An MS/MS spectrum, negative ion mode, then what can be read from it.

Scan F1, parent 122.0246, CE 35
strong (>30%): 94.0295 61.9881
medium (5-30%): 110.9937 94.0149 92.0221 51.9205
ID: Tentative composition C6H4NO2-. Some main peaks are unassigned, so the spectrum may be mixed. tR 6.5 min.

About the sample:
Species: Vibrio cholerae
Mass spectrometer: Thermo Fusion Orbitrap
Study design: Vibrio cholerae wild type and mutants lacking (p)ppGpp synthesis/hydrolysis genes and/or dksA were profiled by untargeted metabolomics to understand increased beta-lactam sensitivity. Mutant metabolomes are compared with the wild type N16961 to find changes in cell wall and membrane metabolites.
Method: rp neg
Material: bacterial cells
Strain: N16961 background
Sample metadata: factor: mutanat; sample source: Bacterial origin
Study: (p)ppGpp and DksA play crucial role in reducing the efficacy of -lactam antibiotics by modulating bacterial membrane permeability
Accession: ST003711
